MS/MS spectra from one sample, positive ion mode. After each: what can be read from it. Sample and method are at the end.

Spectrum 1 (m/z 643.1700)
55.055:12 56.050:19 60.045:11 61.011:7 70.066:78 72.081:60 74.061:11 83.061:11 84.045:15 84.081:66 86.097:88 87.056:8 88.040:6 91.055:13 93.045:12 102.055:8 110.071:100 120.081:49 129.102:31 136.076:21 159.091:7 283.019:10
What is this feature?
Fragments with one fitting formula: 159.091 C10H11N2+, 120.081 C8H10N+, 110.071 C5H8N3+, 102.055 C4H8NO2+, 93.045 C5H5N2+, 91.055 C7H7+, 88.040 C3H6NO2+, 87.056 C3H7N2O+, 86.097 C5H12N+, 84.081 C5H10N+, 84.045 C4H6NO+, 83.061 C4H7N2+, 74.061 C3H8NO+, 72.081 C4H10N+, 70.066 C4H8N+, 60.045 C2H6NO+, 56.050 C3H6N+, 55.055 C4H7+. Possible markers: 120.081 (phenylalanine immonium), 110.071 (histidine immonium), 84.081 (lysine or pipecolate immonium). No confident formula. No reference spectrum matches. Elutes at 5.8 min.

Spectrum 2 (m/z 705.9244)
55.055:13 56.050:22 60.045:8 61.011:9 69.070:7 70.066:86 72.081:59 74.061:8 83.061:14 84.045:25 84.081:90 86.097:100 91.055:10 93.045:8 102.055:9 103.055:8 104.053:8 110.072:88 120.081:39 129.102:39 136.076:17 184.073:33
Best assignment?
Fragments with one fitting formula: 120.081 C8H10N+, 110.072 C5H8N3+, 103.055 C8H7+, 102.055 C4H8NO2+, 93.045 C5H5N2+, 91.055 C7H7+, 86.097 C5H12N+, 84.081 C5H10N+, 84.045 C4H6NO+, 83.061 C4H7N2+, 74.061 C3H8NO+, 72.081 C4H10N+, 70.066 C4H8N+, 69.070 C5H9+, 60.045 C2H6NO+, 56.050 C3H6N+, 55.055 C4H7+. Possible markers: 120.081 (phenylalanine immonium), 110.072 (histidine immonium), 84.081 (lysine or pipecolate immonium). No confident formula. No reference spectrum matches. Elutes at 5.8 min.

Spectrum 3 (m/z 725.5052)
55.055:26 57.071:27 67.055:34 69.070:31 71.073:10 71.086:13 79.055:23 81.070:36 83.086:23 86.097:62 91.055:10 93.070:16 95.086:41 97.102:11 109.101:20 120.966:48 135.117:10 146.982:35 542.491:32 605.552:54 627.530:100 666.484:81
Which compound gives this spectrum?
Neutral losses: H3PO4 to 627.530. Fragments with one fitting formula: 135.117 C10H15+, 109.101 C8H13+, 97.102 C7H13+, 95.086 C7H11+, 93.070 C7H9+, 91.055 C7H7+, 86.097 C5H12N+, 83.086 C6H11+, 81.070 C6H9+, 79.055 C6H7+, 71.086 C5H11+, 69.070 C5H9+, 67.055 C5H7+, 57.071 C4H9+, 55.055 C4H7+. Possible markers: 86.097 (leucine or isoleucine immonium). No confident formula. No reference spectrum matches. Elutes at 5.5 min.

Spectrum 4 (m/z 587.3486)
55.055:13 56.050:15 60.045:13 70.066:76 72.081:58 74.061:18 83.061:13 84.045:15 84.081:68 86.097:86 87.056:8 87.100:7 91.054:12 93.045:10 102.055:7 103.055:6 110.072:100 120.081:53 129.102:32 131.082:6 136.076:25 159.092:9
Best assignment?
Fragments with one fitting formula: 159.092 C10H11N2+, 136.076 C8H10NO+, 131.082 C5H11N2O2+, 120.081 C8H10N+, 110.072 C5H8N3+, 103.055 C8H7+, 102.055 C4H8NO2+, 93.045 C5H5N2+, 91.054 C7H7+, 87.056 C3H7N2O+, 86.097 C5H12N+, 84.081 C5H10N+, 84.045 C4H6NO+, 83.061 C4H7N2+, 74.061 C3H8NO+, 72.081 C4H10N+, 70.066 C4H8N+, 60.045 C2H6NO+, 56.050 C3H6N+, 55.055 C4H7+. Possible markers: 136.076 (tyrosine immonium), 120.081 (phenylalanine immonium), 110.072 (histidine immonium). No confident formula. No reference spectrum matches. Elutes at 5.8 min.

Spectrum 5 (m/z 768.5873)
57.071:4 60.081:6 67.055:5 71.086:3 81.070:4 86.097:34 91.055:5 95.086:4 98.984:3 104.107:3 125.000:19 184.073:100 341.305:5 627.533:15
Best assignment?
Tentative composition C44H83NO7P+. Class: Glycerophospholipids. Estimated probability 0.85. Elutes at 5.6 min.
Fragment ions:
57.071 C4H9+
60.081 C3H10N+
67.055 C5H7+
81.070 C6H9+
86.097 C5H12N+
91.055 C7H7+
95.086 C7H11+
125.000 C2H6O4P+
184.073 C5H15NO4P+
341.305 C21H41O3+

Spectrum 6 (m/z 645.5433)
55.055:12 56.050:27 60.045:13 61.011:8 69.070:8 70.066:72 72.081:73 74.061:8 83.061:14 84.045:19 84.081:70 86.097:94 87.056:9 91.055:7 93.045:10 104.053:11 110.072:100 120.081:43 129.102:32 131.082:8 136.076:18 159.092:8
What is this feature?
Fragments with one fitting formula: 159.092 C10H11N2+, 136.076 C8H10NO+, 131.082 C5H11N2O2+, 129.102 C6H13N2O+, 120.081 C8H10N+, 110.072 C5H8N3+, 93.045 C5H5N2+, 91.055 C7H7+, 87.056 C3H7N2O+, 86.097 C5H12N+, 84.081 C5H10N+, 84.045 C4H6NO+, 83.061 C4H7N2+, 74.061 C3H8NO+, 72.081 C4H10N+, 70.066 C4H8N+, 69.070 C5H9+, 60.045 C2H6NO+, 56.050 C3H6N+, 55.055 C4H7+. Possible markers: 136.076 (tyrosine immonium), 120.081 (phenylalanine immonium), 110.072 (histidine immonium). No confident formula. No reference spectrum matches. Elutes at 5.9 min.

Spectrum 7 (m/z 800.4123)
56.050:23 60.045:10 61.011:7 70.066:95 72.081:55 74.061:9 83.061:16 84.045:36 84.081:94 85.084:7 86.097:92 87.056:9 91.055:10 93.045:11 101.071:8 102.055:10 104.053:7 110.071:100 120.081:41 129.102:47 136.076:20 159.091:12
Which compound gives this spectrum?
Fragments with one fitting formula: 159.091 C10H11N2+, 120.081 C8H10N+, 110.071 C5H8N3+, 102.055 C4H8NO2+, 101.071 C4H9N2O+, 93.045 C5H5N2+, 91.055 C7H7+, 87.056 C3H7N2O+, 86.097 C5H12N+, 84.081 C5H10N+, 84.045 C4H6NO+, 83.061 C4H7N2+, 74.061 C3H8NO+, 72.081 C4H10N+, 70.066 C4H8N+, 60.045 C2H6NO+, 56.050 C3H6N+. Possible markers: 120.081 (phenylalanine immonium), 110.071 (histidine immonium), 86.097 (leucine or isoleucine immonium). No confident formula. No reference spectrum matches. Elutes at 5.9 min.

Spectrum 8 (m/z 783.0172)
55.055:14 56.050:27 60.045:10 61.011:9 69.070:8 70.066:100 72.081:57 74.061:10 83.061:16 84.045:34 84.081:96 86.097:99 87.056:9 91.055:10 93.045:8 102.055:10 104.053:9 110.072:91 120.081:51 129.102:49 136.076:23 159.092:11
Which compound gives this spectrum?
Fragments with one fitting formula: 159.092 C10H11N2+, 120.081 C8H10N+, 110.072 C5H8N3+, 102.055 C4H8NO2+, 93.045 C5H5N2+, 91.055 C7H7+, 87.056 C3H7N2O+, 86.097 C5H12N+, 84.081 C5H10N+, 84.045 C4H6NO+, 83.061 C4H7N2+, 74.061 C3H8NO+, 72.081 C4H10N+, 70.066 C4H8N+, 69.070 C5H9+, 60.045 C2H6NO+, 56.050 C3H6N+, 55.055 C4H7+. Possible markers: 120.081 (phenylalanine immonium), 110.072 (histidine immonium), 84.081 (lysine or pipecolate immonium). No confident formula. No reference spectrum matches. Elutes at 5.9 min.

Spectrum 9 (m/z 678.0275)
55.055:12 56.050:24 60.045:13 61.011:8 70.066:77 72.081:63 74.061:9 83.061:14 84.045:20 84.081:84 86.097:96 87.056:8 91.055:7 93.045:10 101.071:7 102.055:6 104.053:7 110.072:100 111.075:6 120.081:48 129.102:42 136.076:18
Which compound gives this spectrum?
Fragments with one fitting formula: 136.076 C8H10NO+, 120.081 C8H10N+, 110.072 C5H8N3+, 102.055 C4H8NO2+, 101.071 C4H9N2O+, 93.045 C5H5N2+, 91.055 C7H7+, 87.056 C3H7N2O+, 86.097 C5H12N+, 84.081 C5H10N+, 84.045 C4H6NO+, 83.061 C4H7N2+, 74.061 C3H8NO+, 72.081 C4H10N+, 70.066 C4H8N+, 60.045 C2H6NO+, 56.050 C3H6N+, 55.055 C4H7+. Possible markers: 136.076 (tyrosine immonium), 120.081 (phenylalanine immonium), 110.072 (histidine immonium). No confident formula. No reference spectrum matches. Elutes at 5.8 min.

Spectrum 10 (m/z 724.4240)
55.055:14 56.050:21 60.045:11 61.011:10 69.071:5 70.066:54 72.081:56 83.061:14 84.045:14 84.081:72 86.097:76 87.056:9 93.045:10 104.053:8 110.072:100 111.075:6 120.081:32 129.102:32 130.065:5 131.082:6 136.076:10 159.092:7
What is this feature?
Fragments with one fitting formula: 159.092 C10H11N2+, 131.082 C5H11N2O2+, 130.065 C9H8N+, 120.081 C8H10N+, 110.072 C5H8N3+, 93.045 C5H5N2+, 87.056 C3H7N2O+, 86.097 C5H12N+, 84.081 C5H10N+, 84.045 C4H6NO+, 83.061 C4H7N2+, 72.081 C4H10N+, 70.066 C4H8N+, 69.071 C5H9+, 60.045 C2H6NO+, 56.050 C3H6N+, 55.055 C4H7+. Possible markers: 120.081 (phenylalanine immonium), 110.072 (histidine immonium), 86.097 (leucine or isoleucine immonium). No confident formula. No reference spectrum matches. Elutes at 5.8 min.

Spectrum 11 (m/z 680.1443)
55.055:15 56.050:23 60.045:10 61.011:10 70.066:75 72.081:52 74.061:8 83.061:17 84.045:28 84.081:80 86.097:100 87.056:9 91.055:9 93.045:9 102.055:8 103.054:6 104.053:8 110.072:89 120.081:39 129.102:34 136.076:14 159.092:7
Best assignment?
Fragments with one fitting formula: 159.092 C10H11N2+, 120.081 C8H10N+, 110.072 C5H8N3+, 103.054 C8H7+, 102.055 C4H8NO2+, 93.045 C5H5N2+, 91.055 C7H7+, 87.056 C3H7N2O+, 86.097 C5H12N+, 84.081 C5H10N+, 84.045 C4H6NO+, 83.061 C4H7N2+, 74.061 C3H8NO+, 72.081 C4H10N+, 70.066 C4H8N+, 60.045 C2H6NO+, 56.050 C3H6N+, 55.055 C4H7+. Possible markers: 120.081 (phenylalanine immonium), 110.072 (histidine immonium), 86.097 (leucine or isoleucine immonium). No confident formula. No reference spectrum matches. Elutes at 5.9 min.

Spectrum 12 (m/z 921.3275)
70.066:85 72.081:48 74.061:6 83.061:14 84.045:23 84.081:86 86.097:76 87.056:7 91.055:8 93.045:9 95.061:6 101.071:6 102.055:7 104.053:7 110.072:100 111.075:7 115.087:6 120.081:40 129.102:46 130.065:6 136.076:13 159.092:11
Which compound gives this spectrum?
Fragments with one fitting formula: 159.092 C10H11N2+, 130.065 C9H8N+, 120.081 C8H10N+, 115.087 C5H11N2O+, 110.072 C5H8N3+, 102.055 C4H8NO2+, 101.071 C4H9N2O+, 95.061 C5H7N2+, 93.045 C5H5N2+, 91.055 C7H7+, 87.056 C3H7N2O+, 86.097 C5H12N+, 84.081 C5H10N+, 84.045 C4H6NO+, 83.061 C4H7N2+, 74.061 C3H8NO+, 72.081 C4H10N+, 70.066 C4H8N+. Possible markers: 120.081 (phenylalanine immonium), 110.072 (histidine immonium), 84.081 (lysine or pipecolate immonium). No confident formula. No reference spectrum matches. Elutes at 5.8 min.

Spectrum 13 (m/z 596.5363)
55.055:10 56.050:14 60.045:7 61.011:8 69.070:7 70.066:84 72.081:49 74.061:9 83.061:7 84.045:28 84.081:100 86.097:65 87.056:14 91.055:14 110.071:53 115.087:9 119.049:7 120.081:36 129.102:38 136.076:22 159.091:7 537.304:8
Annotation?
Fragments with one fitting formula: 159.091 C10H11N2+, 120.081 C8H10N+, 115.087 C5H11N2O+, 110.071 C5H8N3+, 91.055 C7H7+, 87.056 C3H7N2O+, 86.097 C5H12N+, 84.081 C5H10N+, 84.045 C4H6NO+, 83.061 C4H7N2+, 74.061 C3H8NO+, 72.081 C4H10N+, 70.066 C4H8N+, 69.070 C5H9+, 60.045 C2H6NO+, 56.050 C3H6N+, 55.055 C4H7+. Possible markers: 120.081 (phenylalanine immonium), 110.071 (histidine immonium), 86.097 (leucine or isoleucine immonium). Candidate ion formulas, none certain: C40H70NO2+ (score 0.26, explains 71%). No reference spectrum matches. Elutes at 6.0 min.

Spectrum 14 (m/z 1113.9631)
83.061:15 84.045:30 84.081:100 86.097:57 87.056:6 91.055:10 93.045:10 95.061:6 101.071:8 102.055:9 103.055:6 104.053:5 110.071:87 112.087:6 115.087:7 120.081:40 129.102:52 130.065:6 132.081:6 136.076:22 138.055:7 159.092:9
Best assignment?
Fragments with one fitting formula: 159.092 C10H11N2+, 132.081 C9H10N+, 130.065 C9H8N+, 120.081 C8H10N+, 115.087 C5H11N2O+, 112.087 C5H10N3+, 110.071 C5H8N3+, 103.055 C8H7+, 102.055 C4H8NO2+, 101.071 C4H9N2O+, 95.061 C5H7N2+, 93.045 C5H5N2+, 91.055 C7H7+, 87.056 C3H7N2O+, 86.097 C5H12N+, 84.081 C5H10N+, 84.045 C4H6NO+, 83.061 C4H7N2+. Possible markers: 120.081 (phenylalanine immonium), 110.071 (histidine immonium), 84.081 (lysine or pipecolate immonium). No confident formula. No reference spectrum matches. Elutes at 6.0 min.

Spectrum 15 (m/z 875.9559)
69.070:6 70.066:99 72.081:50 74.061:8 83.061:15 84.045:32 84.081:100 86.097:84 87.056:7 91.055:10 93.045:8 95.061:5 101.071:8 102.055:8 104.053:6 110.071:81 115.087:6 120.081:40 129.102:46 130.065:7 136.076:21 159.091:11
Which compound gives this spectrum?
Fragments with one fitting formula: 159.091 C10H11N2+, 130.065 C9H8N+, 120.081 C8H10N+, 115.087 C5H11N2O+, 110.071 C5H8N3+, 102.055 C4H8NO2+, 101.071 C4H9N2O+, 95.061 C5H7N2+, 93.045 C5H5N2+, 91.055 C7H7+, 87.056 C3H7N2O+, 86.097 C5H12N+, 84.081 C5H10N+, 84.045 C4H6NO+, 83.061 C4H7N2+, 74.061 C3H8NO+, 72.081 C4H10N+, 70.066 C4H8N+, 69.070 C5H9+. Possible markers: 120.081 (phenylalanine immonium), 110.071 (histidine immonium), 84.081 (lysine or pipecolate immonium). No confident formula. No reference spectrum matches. Elutes at 5.9 min.

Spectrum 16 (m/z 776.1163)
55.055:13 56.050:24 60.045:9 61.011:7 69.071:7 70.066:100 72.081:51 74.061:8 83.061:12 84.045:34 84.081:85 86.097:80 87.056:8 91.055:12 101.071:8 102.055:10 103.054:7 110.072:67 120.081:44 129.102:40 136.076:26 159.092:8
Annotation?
Fragments with one fitting formula: 159.092 C10H11N2+, 120.081 C8H10N+, 110.072 C5H8N3+, 103.054 C8H7+, 102.055 C4H8NO2+, 101.071 C4H9N2O+, 91.055 C7H7+, 87.056 C3H7N2O+, 86.097 C5H12N+, 84.081 C5H10N+, 84.045 C4H6NO+, 83.061 C4H7N2+, 74.061 C3H8NO+, 72.081 C4H10N+, 70.066 C4H8N+, 69.071 C5H9+, 60.045 C2H6NO+, 56.050 C3H6N+, 55.055 C4H7+. Possible markers: 120.081 (phenylalanine immonium), 110.072 (histidine immonium), 86.097 (leucine or isoleucine immonium). No confident formula. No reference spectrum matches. Elutes at 5.9 min.

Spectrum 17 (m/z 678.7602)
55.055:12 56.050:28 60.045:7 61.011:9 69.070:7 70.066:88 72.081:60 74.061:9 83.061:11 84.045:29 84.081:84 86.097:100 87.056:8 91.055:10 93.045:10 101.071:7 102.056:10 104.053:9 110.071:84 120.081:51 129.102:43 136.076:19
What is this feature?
Fragments with one fitting formula: 136.076 C8H10NO+, 120.081 C8H10N+, 110.071 C5H8N3+, 102.056 C4H8NO2+, 101.071 C4H9N2O+, 93.045 C5H5N2+, 91.055 C7H7+, 87.056 C3H7N2O+, 86.097 C5H12N+, 84.081 C5H10N+, 84.045 C4H6NO+, 83.061 C4H7N2+, 74.061 C3H8NO+, 72.081 C4H10N+, 70.066 C4H8N+, 69.070 C5H9+, 60.045 C2H6NO+, 56.050 C3H6N+, 55.055 C4H7+. Possible markers: 136.076 (tyrosine immonium), 120.081 (phenylalanine immonium), 110.071 (histidine immonium). No confident formula. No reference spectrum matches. Elutes at 5.9 min.

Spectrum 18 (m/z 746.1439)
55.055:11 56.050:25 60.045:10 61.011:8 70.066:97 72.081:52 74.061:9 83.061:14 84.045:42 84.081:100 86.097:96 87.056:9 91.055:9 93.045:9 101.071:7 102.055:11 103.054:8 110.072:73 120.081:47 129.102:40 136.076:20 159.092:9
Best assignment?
Fragments with one fitting formula: 159.092 C10H11N2+, 136.076 C8H10NO+, 120.081 C8H10N+, 110.072 C5H8N3+, 103.054 C8H7+, 102.055 C4H8NO2+, 101.071 C4H9N2O+, 93.045 C5H5N2+, 91.055 C7H7+, 87.056 C3H7N2O+, 86.097 C5H12N+, 84.081 C5H10N+, 84.045 C4H6NO+, 83.061 C4H7N2+, 74.061 C3H8NO+, 72.081 C4H10N+, 70.066 C4H8N+, 60.045 C2H6NO+, 56.050 C3H6N+, 55.055 C4H7+. Possible markers: 136.076 (tyrosine immonium), 120.081 (phenylalanine immonium), 110.072 (histidine immonium). No confident formula. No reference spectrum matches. Elutes at 6.0 min.

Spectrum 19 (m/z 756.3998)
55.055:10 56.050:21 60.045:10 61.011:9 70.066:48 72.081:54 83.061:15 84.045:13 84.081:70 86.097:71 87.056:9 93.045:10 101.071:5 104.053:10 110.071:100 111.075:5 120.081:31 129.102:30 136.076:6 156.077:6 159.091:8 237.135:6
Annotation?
Fragments with one fitting formula: 159.091 C10H11N2+, 156.077 C6H10N3O2+, 120.081 C8H10N+, 110.071 C5H8N3+, 101.071 C4H9N2O+, 93.045 C5H5N2+, 87.056 C3H7N2O+, 86.097 C5H12N+, 84.081 C5H10N+, 84.045 C4H6NO+, 83.061 C4H7N2+, 72.081 C4H10N+, 70.066 C4H8N+, 60.045 C2H6NO+, 56.050 C3H6N+, 55.055 C4H7+. Possible markers: 120.081 (phenylalanine immonium), 110.071 (histidine immonium), 86.097 (leucine or isoleucine immonium). No confident formula. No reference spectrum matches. Elutes at 5.9 min.

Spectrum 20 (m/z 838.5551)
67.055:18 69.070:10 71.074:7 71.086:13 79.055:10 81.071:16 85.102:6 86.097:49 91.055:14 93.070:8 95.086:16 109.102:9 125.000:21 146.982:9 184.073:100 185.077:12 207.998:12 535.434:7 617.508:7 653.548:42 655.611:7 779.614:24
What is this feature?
A weak lead: PC 38:5;O3, C46H82NO11P, [M+H-H2O]+. Estimated probability 0.66. Elutes at 5.6 min.
Fragment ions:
67.055 C5H7+
69.070 C5H9+
71.086 C5H11+
79.055 C6H7+
81.071 C6H9+
85.102 C6H13+
86.097 C5H12N+
91.055 C7H7+
93.070 C7H9+
95.086 C7H11+
109.102 C8H13+
125.000 C2H6O4P+
184.073 C5H15NO4P+
617.508 C39H70O3P+

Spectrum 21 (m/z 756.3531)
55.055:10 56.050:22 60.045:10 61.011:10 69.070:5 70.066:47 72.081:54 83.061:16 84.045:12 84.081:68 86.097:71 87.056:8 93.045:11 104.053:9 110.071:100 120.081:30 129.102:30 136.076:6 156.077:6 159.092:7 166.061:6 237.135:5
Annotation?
Fragments with one fitting formula: 159.092 C10H11N2+, 156.077 C6H10N3O2+, 120.081 C8H10N+, 110.071 C5H8N3+, 93.045 C5H5N2+, 87.056 C3H7N2O+, 86.097 C5H12N+, 84.081 C5H10N+, 84.045 C4H6NO+, 83.061 C4H7N2+, 72.081 C4H10N+, 70.066 C4H8N+, 69.070 C5H9+, 60.045 C2H6NO+, 56.050 C3H6N+, 55.055 C4H7+. Possible markers: 120.081 (phenylalanine immonium), 110.071 (histidine immonium), 86.097 (leucine or isoleucine immonium). Candidate ion formulas, none certain: C35H54N3O15+ (score 0.23, explains 93%). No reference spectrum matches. Elutes at 5.8 min.

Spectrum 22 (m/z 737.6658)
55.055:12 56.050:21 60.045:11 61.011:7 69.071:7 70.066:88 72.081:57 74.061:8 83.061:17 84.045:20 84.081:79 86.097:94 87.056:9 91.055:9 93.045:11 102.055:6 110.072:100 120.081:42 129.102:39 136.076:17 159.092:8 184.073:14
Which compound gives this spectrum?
Fragments with one fitting formula: 159.092 C10H11N2+, 120.081 C8H10N+, 110.072 C5H8N3+, 102.055 C4H8NO2+, 93.045 C5H5N2+, 91.055 C7H7+, 87.056 C3H7N2O+, 86.097 C5H12N+, 84.081 C5H10N+, 84.045 C4H6NO+, 83.061 C4H7N2+, 74.061 C3H8NO+, 72.081 C4H10N+, 70.066 C4H8N+, 69.071 C5H9+, 60.045 C2H6NO+, 56.050 C3H6N+, 55.055 C4H7+. Possible markers: 120.081 (phenylalanine immonium), 110.072 (histidine immonium), 84.081 (lysine or pipecolate immonium). No confident formula. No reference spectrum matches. Elutes at 5.8 min.

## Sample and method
Instrument: Q Exactive Plus
Method: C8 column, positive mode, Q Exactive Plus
Run type: pooled QC
Study: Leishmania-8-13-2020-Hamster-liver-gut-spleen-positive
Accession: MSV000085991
